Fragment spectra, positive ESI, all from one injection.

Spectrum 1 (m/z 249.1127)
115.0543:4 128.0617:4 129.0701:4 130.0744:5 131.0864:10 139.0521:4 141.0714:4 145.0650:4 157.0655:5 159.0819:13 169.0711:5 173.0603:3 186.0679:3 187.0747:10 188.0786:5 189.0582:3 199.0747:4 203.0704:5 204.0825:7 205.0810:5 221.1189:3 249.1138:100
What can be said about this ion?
Ion formula probably C14H17O4+. Elutes at 2.6 min.

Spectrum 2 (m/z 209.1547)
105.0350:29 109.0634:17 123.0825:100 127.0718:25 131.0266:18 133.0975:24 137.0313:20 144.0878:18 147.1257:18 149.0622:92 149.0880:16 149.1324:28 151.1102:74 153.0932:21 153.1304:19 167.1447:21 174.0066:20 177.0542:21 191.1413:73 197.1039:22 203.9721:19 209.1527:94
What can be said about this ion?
The ion is C13H21O2+. This scan alone may not settle the call. Elutes at 2.6 min.

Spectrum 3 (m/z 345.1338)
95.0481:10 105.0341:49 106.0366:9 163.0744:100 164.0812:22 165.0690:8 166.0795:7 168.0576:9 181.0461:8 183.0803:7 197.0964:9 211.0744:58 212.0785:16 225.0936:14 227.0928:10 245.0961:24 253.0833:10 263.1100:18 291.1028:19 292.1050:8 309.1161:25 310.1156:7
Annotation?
Ion C19H21O6+, likely [M+H]+ of C19H20O6; structure open. Elutes at 2.6 min.

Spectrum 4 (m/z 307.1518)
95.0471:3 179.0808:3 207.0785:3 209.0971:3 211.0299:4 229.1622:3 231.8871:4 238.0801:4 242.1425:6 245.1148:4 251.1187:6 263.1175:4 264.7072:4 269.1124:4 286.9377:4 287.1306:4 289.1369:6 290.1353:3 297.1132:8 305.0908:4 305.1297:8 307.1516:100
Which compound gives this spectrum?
Ion formula probably C15H24NaO5+. This scan alone may not settle the call. Elutes at 2.7 min.

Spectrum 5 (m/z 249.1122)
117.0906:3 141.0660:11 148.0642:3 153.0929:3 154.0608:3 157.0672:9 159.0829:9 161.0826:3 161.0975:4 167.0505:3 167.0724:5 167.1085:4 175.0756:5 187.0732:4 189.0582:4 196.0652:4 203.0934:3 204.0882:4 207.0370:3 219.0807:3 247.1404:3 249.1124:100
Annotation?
The ion is C14H17O4+. This scan alone may not settle the call. Elutes at 2.6 min.

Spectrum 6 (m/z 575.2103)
87.0448:3[C4H7O2+] 141.0297:2 147.0819:2 249.1120:3[C14H17O4+] 250.1189:4 251.1241:2[C12H20NaO4+] 261.1083:5[C13H18NaO4+] 265.1369:2 268.1294:2 337.1056:14[C18H18NaO5+] 365.1367:10[C20H22NaO5+] 366.1408:2 443.1693:2 444.1730:2 453.6685:2 461.8707:2 506.1889:1 518.1188:1 572.1960:3 572.6930:3 573.1982:3 575.2104:100[precursor]
Which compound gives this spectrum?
Ion formula probably C27H36NaO12+. This scan alone may not settle the call. Estimated probability 0.88. Elutes at 2.7 min.

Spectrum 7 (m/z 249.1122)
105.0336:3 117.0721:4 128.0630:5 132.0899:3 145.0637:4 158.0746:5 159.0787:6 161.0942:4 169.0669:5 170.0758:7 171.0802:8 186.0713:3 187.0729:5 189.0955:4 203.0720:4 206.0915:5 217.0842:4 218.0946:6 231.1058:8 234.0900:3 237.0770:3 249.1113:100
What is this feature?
The ion is C14H17O4+. Elutes at 2.7 min.

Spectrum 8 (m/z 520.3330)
89.0605:30[C4H9O2+] 133.0862:39[C6H13O3+] 149.0608:10 177.1111:19 181.0468:9 219.0959:8 265.1407:7 267.1490:12 268.0829:13 279.1536:9 281.1309:9 291.1068:8 295.1623:7 330.7560:7 337.1075:42 420.6593:6 442.4894:7 503.3040:94[C22H47O12+ loss of NH3] 504.3031:25[C21H46NO12+ loss of CH4] 507.4907:7 518.2350:8 520.3315:100[precursor]
Annotation?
Ion formula probably C22H50NO12+. Estimated probability 0.75. Elutes at 2.6 min.

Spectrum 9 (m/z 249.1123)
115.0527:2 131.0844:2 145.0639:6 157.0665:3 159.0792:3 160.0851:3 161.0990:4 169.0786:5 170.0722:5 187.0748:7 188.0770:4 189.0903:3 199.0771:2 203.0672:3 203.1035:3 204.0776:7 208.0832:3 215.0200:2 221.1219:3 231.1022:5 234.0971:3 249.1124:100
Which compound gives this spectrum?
The ion is C14H17O4+. Elutes at 2.7 min.

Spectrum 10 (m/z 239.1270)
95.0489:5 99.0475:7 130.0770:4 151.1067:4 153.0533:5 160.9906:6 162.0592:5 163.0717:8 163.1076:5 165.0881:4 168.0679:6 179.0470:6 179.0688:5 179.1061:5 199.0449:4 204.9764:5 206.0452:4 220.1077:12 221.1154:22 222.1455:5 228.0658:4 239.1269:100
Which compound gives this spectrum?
The ion is C13H19O4+. This scan alone may not settle the call. Elutes at 2.5 min.

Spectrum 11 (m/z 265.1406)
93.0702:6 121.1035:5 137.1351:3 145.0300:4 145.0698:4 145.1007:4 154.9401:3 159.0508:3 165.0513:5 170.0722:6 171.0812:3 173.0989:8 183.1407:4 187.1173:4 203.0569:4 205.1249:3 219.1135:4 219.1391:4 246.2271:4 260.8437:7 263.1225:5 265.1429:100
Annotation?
Ion formula probably C13H22NaO4+. This scan alone may not settle the call. Elutes at 2.7 min.

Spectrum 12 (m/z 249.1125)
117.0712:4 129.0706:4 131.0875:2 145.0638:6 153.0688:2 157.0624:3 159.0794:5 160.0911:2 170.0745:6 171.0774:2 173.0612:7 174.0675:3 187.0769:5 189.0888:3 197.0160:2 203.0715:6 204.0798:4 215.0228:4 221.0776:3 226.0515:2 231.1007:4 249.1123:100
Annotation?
Ion formula probably C14H17O4+. Elutes at 2.7 min.

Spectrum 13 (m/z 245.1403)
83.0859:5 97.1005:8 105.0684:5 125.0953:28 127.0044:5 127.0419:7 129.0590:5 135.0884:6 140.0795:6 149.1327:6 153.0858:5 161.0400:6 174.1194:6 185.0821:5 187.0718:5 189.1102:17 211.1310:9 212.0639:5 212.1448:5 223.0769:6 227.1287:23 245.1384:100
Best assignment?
Small ions: 149.1327 C11H17+, 97.1005 C7H13+, 83.0859 C6H11+. Elutes at 2.8 min.

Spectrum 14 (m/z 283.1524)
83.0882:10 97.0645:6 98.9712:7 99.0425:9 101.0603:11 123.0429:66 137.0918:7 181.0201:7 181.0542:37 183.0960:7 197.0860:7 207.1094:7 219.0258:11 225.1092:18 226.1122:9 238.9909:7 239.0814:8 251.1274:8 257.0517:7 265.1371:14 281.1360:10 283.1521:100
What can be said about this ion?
Losses from the precursor: CH4O to 251.1274. Small ions: 101.0603 C5H9O2+. Elutes at 2.7 min.

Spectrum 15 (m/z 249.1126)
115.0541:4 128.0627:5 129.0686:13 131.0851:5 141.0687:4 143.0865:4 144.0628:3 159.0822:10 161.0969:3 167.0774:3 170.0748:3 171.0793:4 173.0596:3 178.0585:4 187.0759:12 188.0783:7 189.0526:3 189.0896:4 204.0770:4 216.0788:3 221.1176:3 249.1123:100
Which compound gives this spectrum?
The ion is C14H17O4+. Elutes at 2.6 min.

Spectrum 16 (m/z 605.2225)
123.0419:9[C5H8NaO2+] 163.0754:14[C10H11O2+] 169.1319:15 197.1292:45 213.1253:50[C13H18NaO+] 248.1091:10 287.0764:13[C12H15O8+] 288.1447:9 296.2055:11 305.1437:11 307.1516:10[C15H24NaO5+] 317.0561:9 337.1092:22[C11H22NaO10+] 363.0998:13 365.1321:43 366.1293:10 367.0520:10[C12H15O13+] 395.2634:18 417.0923:9 498.1489:10 502.5442:11 605.2223:100[precursor]
What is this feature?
[M+Na]+ of C28H38O13; a weak lead is Lyoniresinol 9'-glucoside, COc1cc(C2c3c(cc(OC)c(O)c3OC)CC(CO)C2COC2OC(CO)C(O)C(O)C2O)cc(OC)c1O or something close to it. This scan alone may not settle the call. Estimated probability 0.53. Elutes at 2.6 min.
Candidates for C28H38O13 [M+Na]+, with the chance of each: Lyoniresinol 9'-glucoside, COc1cc(C2c3c(cc(OC)c(O)c3OC)CC(CO)C2COC2OC(CO)C(O)C(O)C2O)cc(OC)c1O (53%); COc1cc(C2c3c(cc(OC)c(OC)c3O)CC(CO)C2COC2OC(CO)C(O)C(O)C2O)cc(OC)c1O (3%); Lyoniresinol 9-glucoside, COc1cc(C2c3c(cc(OC)c(O)c3OC)CC(COC3OC(CO)C(O)C(O)C3O)C2CO)cc(OC)c1O (3%); not listed (41%)

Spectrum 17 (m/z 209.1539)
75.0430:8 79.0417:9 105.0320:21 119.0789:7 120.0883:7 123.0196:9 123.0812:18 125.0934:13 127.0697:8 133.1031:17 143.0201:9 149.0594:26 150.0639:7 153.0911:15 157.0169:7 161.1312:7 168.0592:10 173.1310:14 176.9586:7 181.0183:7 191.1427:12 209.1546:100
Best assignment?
Ion formula probably C13H21O2+. Elutes at 2.5 min.

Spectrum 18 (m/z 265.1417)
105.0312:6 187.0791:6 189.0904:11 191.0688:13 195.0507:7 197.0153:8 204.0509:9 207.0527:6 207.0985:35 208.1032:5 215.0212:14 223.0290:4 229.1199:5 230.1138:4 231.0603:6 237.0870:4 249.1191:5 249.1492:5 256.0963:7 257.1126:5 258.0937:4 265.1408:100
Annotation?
Ion formula probably C13H22NaO4+. This scan alone may not settle the call. Elutes at 2.5 min.

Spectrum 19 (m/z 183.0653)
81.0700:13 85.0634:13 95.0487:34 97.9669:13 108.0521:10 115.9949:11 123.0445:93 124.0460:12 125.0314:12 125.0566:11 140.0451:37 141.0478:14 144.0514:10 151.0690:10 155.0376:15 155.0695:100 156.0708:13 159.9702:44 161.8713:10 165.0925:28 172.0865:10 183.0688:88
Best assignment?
Losses from the precursor: CO to 155.0695, C2H4O2 to 123.0445. Small ions: 140.0451 C5H6N3O2+, 123.0445 C7H7O2+, 81.0700 C6H9+. Elutes at 2.4 min.

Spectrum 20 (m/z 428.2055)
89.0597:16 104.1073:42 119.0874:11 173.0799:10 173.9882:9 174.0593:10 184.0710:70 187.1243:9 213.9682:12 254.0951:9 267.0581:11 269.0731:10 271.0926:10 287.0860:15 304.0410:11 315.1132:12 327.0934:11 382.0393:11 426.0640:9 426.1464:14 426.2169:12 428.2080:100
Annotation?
Small ions: 104.1073 C5H14NO+, 89.0597 C4H9O2+. Often a marker: 104.1073 (choline), 89.0597 (polyethylene glycol unit); isomers are possible. Elutes at 2.5 min.

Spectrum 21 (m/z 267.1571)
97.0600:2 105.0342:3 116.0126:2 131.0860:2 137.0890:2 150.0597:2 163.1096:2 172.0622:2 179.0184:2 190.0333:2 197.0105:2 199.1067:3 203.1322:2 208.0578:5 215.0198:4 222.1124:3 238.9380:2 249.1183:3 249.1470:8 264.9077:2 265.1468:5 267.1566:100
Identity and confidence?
Ion formula probably C13H24NaO4+. This scan alone may not settle the call. Elutes at 2.4 min.

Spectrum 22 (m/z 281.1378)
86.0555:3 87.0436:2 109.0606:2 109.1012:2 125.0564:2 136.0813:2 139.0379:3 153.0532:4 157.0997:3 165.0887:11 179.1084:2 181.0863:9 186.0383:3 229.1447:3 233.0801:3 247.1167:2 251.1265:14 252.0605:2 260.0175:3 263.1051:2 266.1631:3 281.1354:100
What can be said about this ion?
Losses from the precursor: CH2O to 251.1265. Small ions: 109.1012 C8H13+, 87.0436 C4H7O2+. Elutes at 2.6 min.

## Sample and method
Sample origin: Homo sapiens
MS platform: maXis
Material: feces
Title: Danone fermentation study
Repository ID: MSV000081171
